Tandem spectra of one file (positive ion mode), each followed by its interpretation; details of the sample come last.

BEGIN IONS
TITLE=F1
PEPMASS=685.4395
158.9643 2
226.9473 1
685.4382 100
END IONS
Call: Ion formula C42H63NaO4P+; adduct and structure open. This ion alone may not settle the call. RT 11.6 min.

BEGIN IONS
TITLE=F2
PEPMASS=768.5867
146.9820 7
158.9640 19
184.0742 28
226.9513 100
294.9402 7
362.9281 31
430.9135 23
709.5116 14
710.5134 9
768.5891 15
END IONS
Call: Ion formula probably C42H84NNaO7P+. Much of the strong signal is not assigned to this ion. RT 13.2 min.

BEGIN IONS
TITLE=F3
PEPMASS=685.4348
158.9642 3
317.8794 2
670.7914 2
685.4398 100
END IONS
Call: Ion formula C42H63NaO4P+; adduct and structure open. This ion alone may not settle the call. RT 11.6 min.

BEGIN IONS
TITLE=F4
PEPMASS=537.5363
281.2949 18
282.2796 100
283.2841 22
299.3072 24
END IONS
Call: [M+H]+ of C34H68N2O2; a weak lead is N-[2-(hexadecanoylamino)ethyl]hexadecanamide, CCCCCCCCCCCCCCCC(=O)NCCNC(=O)CCCCCCCCCCCCCCC or something close to it. Class: Fatty Acyls. RT 11.9 min.
Ranked candidates for C34H68N2O2 [M+H]+: N-[2-(hexadecanoylamino)ethyl]hexadecanamide, CCCCCCCCCCCCCCCC(=O)NCCNC(=O)CCCCCCCCCCCCCCC, p=0.68 | not listed, p=0.32
Peak assignments: 299.3072 C18H39N2O+ | 282.2796 C18H36NO+ | 281.2949 C18H37N2+

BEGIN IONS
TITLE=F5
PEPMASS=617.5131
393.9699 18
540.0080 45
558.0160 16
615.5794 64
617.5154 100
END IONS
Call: Reads as inorganic or metal-containing ion. This scan alone may not settle the call. RT 12.5 min.

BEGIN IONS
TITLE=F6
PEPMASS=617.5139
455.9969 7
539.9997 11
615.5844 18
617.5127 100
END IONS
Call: Reads as inorganic or metal-containing ion. This scan alone may not settle the call. RT 12.5 min.

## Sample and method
Source given for the study: food metagenome
Acquired on: maXis
Sample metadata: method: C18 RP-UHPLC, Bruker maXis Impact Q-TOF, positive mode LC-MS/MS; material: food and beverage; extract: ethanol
Study: Global Foodomics dataset 3500
Keywords: food
Repository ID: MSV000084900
